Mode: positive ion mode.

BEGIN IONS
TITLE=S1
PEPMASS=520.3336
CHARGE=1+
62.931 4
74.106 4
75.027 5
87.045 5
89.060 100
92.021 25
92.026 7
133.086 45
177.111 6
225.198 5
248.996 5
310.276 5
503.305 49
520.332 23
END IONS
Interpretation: By mass alone: 133.086 C6H13O3+, 89.060 C4H9O2+, 87.045 C4H7O2+. Commonly read as 133.086 (polyethylene glycol unit), 89.060 (polyethylene glycol unit), though other structures fit. Retention 1.5 min.

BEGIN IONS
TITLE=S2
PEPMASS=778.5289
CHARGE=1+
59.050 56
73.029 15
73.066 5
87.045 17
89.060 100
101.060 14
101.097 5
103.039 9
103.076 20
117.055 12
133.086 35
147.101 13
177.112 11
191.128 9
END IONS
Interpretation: By mass alone: 133.086 C6H13O3+, 117.055 C5H9O3+, 103.076 C5H11O2+, 103.039 C4H7O3+, 101.097 C6H13O+, 101.060 C5H9O2+, 89.060 C4H9O2+, 87.045 C4H7O2+, 73.066 C4H9O+, 73.029 C3H5O2+. Commonly read as 133.086 (polyethylene glycol unit), 89.060 (polyethylene glycol unit), though other structures fit. Retention 1.8 min.

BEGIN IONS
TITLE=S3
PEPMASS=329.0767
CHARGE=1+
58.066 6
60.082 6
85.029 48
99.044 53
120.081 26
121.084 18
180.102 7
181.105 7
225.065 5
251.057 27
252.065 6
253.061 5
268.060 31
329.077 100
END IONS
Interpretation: By mass alone: 120.081 C8H10N+, 99.044 C5H7O2+, 85.029 C4H5O2+. Commonly read as 120.081 (phenylalanine immonium), 85.029 (the acylcarnitine marker), though other structures fit. Retention 1.9 min.

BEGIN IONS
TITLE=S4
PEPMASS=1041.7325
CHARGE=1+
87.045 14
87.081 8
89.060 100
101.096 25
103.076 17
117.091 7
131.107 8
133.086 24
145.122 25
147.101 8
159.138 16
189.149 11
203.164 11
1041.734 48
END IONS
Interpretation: By mass alone: 133.086 C6H13O3+, 131.107 C7H15O2+, 117.091 C6H13O2+, 103.076 C5H11O2+, 101.096 C6H13O+, 89.060 C4H9O2+, 87.081 C5H11O+, 87.045 C4H7O2+. Commonly read as 133.086 (polyethylene glycol unit), 89.060 (polyethylene glycol unit), though other structures fit. Retention 2.1 min.

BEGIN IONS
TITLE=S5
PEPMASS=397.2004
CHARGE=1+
57.071 4
59.050 4 C3H7O+
69.034 3
89.060 3
119.086 100 C9H11+
120.089 4
133.065 2
296.195 2
305.194 3
378.265 3
379.268 64
380.270 9
381.283 2
397.201 8 C24H29O5+ (precursor)
END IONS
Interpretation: Tentative composition C24H29O5+. Retention 2.1 min.

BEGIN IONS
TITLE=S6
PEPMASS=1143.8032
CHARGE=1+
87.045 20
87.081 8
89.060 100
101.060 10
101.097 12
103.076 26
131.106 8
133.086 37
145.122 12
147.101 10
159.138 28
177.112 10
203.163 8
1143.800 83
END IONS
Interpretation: By mass alone: 103.076 C5H11O2+, 101.097 C6H13O+, 101.060 C5H9O2+, 89.060 C4H9O2+, 87.081 C5H11O+, 87.045 C4H7O2+. Commonly read as 89.060 (polyethylene glycol unit), though other structures fit. Retention 2.2 min.

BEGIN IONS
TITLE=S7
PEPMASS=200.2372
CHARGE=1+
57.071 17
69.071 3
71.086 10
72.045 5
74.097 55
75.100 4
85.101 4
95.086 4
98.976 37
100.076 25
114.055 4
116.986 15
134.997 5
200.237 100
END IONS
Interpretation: Ion formula C13H30N+; adduct and structure open. Retention 2.5 min.

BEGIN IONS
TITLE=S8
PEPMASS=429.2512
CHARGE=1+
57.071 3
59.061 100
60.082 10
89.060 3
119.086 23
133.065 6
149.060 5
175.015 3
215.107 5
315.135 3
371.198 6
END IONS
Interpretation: By mass alone: 119.086 C9H11+, 60.082 C3H10N+. Retention 2.7 min.

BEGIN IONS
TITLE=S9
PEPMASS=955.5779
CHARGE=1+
67.055 3
73.029 5 C3H5O2+
81.070 9 C6H9+
87.045 6 C4H7O2+
89.060 23 C4H9O2+
95.086 7 C7H11+
103.076 9 C5H11O2+
133.086 8 C6H13O3+
263.238 3
306.280 6 C20H36NO+
337.274 54 C21H37O3+
460.283 14 C23H43NO6P+
478.293 100
479.299 10
END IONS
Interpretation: Tentative composition C46H89N2O14P2+. Likely class: Glycerophospholipids. Retention 3.5 min.

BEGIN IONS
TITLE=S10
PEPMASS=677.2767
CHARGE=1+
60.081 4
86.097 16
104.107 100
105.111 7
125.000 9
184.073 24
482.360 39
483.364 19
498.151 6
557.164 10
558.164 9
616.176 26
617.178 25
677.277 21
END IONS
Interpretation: By mass alone: 104.107 C5H14NO+, 86.097 C5H12N+. Commonly read as 104.107 (choline), though other structures fit. Retention 4.4 min.

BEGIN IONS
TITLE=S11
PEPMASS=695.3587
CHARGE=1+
59.061 100 C2H7N2+
60.082 12 C3H10N+
184.074 12 C5H15NO4P+
501.355 3
END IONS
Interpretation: Tentative composition C35H57N2O8P2+. This ion alone may not settle the call. Retention 5.4 min.

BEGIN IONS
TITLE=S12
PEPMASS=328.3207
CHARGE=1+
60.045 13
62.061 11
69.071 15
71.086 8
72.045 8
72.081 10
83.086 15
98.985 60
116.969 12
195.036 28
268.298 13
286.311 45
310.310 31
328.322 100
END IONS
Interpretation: Ion formula C20H42NO2+; adduct and structure open. Retention 5.9 min.

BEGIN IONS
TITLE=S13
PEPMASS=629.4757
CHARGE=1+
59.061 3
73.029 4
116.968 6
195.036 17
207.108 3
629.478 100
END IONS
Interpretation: Tentative composition C37H66NaO6+. This ion alone may not settle the call. Retention 9.0 min.

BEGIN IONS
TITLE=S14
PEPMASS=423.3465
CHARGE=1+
57.071 81 C4H9+
69.071 82 C5H9+
71.086 100 C5H11+
73.029 23 C3H5O2+
83.086 25 C6H11+
85.102 21 C6H13+
89.060 19
92.024 18
95.086 16 C7H11+
151.075 21 C9H11O2+
165.091 47 C10H13O2+
177.090 17
312.363 24
377.325 18
END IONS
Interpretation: Tentative composition C26H47O4+. Retention 9.0 min.

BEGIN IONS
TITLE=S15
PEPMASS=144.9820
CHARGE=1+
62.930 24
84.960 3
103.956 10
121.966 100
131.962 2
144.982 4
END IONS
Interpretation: Likely inorganic or metal-containing ion. Retention 9.7 min.

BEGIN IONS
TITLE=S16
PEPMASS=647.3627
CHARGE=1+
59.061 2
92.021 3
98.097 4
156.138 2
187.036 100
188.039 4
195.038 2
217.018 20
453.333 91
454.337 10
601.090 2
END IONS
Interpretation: Candidate ion formulas, none certain: C31H52N4NaO9+ (score 0.09, explains 79%). Retention 10.7 min.

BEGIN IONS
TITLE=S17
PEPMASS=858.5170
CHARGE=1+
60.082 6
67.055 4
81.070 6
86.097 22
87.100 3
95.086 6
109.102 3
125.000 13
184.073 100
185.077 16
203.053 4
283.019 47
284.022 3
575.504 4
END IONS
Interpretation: By mass alone: 95.086 C7H11+, 86.097 C5H12N+, 81.070 C6H9+. Retention 11.4 min.

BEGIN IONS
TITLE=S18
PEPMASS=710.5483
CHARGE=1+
60.082 3
86.097 17 C5H12N+
125.000 10 C2H6O4P+
184.073 100 C5H15NO4P+
710.545 10 C41H77NO6P+ (precursor)
END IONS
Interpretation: Likely formula C41H78NO7P ([M+H-H2O]+, ion C41H77NO6P+). Retention 12.7 min.

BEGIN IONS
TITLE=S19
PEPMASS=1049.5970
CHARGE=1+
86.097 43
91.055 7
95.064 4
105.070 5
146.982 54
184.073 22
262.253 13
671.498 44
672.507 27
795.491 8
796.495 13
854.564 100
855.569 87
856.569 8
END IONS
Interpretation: By mass alone: 105.070 C8H9+, 91.055 C7H7+, 86.097 C5H12N+. Retention 13.2 min.

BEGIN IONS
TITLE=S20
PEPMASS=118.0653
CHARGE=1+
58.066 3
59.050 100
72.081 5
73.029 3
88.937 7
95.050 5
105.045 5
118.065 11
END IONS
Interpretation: Tentative composition C8H8N+. This spectrum alone may not be enough to confirm it. Some main peaks are unassigned, so the spectrum may be mixed. Retention 14.3 min.

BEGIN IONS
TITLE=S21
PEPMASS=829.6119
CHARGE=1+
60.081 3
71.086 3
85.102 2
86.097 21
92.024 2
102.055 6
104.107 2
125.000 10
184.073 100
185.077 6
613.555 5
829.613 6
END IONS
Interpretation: By mass alone: 102.055 C4H8NO2+, 86.097 C5H12N+. Retention 14.7 min.

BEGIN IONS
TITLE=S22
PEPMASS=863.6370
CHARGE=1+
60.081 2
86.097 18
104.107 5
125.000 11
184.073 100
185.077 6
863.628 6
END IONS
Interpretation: By mass alone: 104.107 C5H14NO+, 86.097 C5H12N+. Retention 14.7 min.

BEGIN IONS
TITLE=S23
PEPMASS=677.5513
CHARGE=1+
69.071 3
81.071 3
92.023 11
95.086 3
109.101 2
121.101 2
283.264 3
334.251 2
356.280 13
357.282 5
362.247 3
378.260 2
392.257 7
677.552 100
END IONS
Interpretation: By mass alone: 109.101 C8H13+, 95.086 C7H11+, 81.071 C6H9+. Retention 15.8 min.

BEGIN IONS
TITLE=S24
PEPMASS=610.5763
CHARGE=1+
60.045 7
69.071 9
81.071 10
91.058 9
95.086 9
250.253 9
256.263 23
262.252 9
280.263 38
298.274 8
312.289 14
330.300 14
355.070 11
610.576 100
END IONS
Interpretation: Tentative composition C38H76NO4+. Retention 15.8 min.

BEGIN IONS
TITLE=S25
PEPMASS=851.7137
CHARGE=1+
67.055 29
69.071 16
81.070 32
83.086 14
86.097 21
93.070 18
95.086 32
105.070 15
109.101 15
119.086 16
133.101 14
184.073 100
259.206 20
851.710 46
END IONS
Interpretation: By mass alone: 133.101 C10H13+, 119.086 C9H11+, 109.101 C8H13+, 105.070 C8H9+, 95.086 C7H11+, 93.070 C7H9+, 86.097 C5H12N+, 83.086 C6H11+, 81.070 C6H9+. Retention 16.5 min.

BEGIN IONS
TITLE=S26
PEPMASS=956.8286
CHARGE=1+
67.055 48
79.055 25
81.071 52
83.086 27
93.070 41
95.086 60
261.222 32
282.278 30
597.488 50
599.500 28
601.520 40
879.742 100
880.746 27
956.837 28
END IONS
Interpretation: By mass alone: 95.086 C7H11+, 93.070 C7H9+, 83.086 C6H11+, 81.071 C6H9+, 79.055 C6H7+. Retention 16.8 min.

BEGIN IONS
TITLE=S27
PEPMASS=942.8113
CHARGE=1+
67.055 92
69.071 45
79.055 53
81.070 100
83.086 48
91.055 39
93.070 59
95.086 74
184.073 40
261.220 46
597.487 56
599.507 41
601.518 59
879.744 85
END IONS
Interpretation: By mass alone: 95.086 C7H11+, 93.070 C7H9+, 91.055 C7H7+, 83.086 C6H11+, 81.070 C6H9+, 79.055 C6H7+, 69.071 C5H9+, 67.055 C5H7+. Commonly read as 91.055 (benzyl or tropylium), though other structures fit. Retention 16.8 min.

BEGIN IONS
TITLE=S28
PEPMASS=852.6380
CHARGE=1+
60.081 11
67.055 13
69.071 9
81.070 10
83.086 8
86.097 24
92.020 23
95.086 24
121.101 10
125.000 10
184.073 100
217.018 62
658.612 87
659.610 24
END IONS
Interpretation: By mass alone: 121.101 C9H13+, 95.086 C7H11+, 86.097 C5H12N+, 83.086 C6H11+, 81.070 C6H9+, 69.071 C5H9+, 67.055 C5H7+, 60.081 C3H10N+. Retention 17.0 min.

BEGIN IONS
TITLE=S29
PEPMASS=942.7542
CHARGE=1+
67.055 77 C5H7+
69.071 23 C5H9+
79.055 52 C6H7+
81.070 85 C6H9+
91.055 54 C7H7+
93.070 66 C7H9+
95.086 72 C7H11+
105.070 36 C8H9+
107.086 32 C8H11+
109.102 31 C8H13+
119.086 28 C9H11+
121.101 31 C9H13+
131.085 28 C10H11+
597.487 100
END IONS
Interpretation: Ion formula C61H100NO6+; adduct and structure open. Likely class: Glycerolipids. Retention 17.4 min.

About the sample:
Organism or sample type: Homo sapiens
MS platform: Q-Exactive MS
Study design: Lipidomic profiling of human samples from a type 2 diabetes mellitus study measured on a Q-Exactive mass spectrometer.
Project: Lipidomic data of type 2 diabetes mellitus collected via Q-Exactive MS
Keywords: metabolomics
Repository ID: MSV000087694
